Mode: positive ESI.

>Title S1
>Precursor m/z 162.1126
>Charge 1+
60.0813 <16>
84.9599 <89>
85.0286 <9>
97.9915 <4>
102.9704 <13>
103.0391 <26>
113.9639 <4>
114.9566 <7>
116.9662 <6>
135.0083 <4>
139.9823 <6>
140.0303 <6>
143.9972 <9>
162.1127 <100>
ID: Ion formula C7H16NO3+; adduct and structure open. Elutes at 0.6 min.

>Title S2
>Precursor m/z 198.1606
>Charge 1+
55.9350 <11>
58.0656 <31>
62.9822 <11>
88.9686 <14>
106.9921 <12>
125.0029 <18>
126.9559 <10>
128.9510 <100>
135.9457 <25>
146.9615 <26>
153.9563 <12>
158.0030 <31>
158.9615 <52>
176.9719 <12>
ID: By mass alone: 58.0656 C3H8N+. No confident formula. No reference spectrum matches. Elutes at 2.1 min.

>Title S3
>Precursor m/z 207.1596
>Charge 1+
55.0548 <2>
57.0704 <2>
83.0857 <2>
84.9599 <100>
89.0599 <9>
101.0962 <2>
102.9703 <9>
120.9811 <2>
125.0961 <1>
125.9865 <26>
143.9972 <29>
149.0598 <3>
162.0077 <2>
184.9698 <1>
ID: Ion formula probably C10H23O4+. The call may need more than this one scan. Some main peaks are unassigned, so the spectrum may be mixed. Elutes at 3.0 min.

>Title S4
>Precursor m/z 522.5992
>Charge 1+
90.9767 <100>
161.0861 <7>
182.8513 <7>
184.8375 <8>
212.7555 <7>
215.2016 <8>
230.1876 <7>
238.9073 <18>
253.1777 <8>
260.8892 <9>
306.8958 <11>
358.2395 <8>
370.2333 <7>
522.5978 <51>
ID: Ion formula probably C36H76N+. A better scan would help confirm this. Some main peaks are unassigned, so the spectrum may be mixed. Elutes at 8.3 min.

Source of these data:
Organism: Homo sapiens
Instrument: Q Exactive
This injection: material: serum
Project: U19 T1000 Serum Untargeted Metabolomics
Accession: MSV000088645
